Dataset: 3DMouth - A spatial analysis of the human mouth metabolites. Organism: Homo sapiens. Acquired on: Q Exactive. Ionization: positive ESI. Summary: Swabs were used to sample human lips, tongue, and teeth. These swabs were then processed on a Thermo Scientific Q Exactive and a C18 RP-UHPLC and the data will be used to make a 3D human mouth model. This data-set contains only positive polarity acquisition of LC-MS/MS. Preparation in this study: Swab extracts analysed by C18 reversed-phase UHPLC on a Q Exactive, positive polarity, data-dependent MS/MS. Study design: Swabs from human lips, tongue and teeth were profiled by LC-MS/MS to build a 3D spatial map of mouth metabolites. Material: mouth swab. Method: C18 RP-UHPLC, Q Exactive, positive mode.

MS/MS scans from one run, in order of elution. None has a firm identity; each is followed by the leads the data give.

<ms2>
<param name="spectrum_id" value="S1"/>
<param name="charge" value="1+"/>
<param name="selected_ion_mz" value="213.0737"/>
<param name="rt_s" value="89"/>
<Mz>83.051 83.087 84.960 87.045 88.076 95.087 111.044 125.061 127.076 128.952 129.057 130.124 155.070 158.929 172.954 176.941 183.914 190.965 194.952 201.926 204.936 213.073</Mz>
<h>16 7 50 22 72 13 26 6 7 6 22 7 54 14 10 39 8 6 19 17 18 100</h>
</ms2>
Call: Ion formula probably C8H14NaO5+. This scan alone may not settle the call.

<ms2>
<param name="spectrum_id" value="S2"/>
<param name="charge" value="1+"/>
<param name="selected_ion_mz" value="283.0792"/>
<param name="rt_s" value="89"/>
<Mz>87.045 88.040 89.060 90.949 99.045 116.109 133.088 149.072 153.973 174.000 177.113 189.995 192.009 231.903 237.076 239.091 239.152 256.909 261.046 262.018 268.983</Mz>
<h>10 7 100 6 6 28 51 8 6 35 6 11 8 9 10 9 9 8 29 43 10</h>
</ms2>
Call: Small ions: 89.060 C4H9O2+, 88.040 C3H6NO2+, 87.045 C4H7O2+. Commonly read as 89.060 (polyethylene glycol unit), though other structures fit.

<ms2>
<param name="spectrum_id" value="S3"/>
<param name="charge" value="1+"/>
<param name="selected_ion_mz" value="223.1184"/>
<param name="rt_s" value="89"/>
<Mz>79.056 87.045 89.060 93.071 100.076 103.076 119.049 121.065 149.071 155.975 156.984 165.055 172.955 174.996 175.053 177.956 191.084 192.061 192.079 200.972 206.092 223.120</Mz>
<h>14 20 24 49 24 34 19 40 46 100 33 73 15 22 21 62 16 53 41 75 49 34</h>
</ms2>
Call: Ion formula probably C9H19O6+. This scan alone may not settle the call. Much of the strong signal is not assigned to this ion.
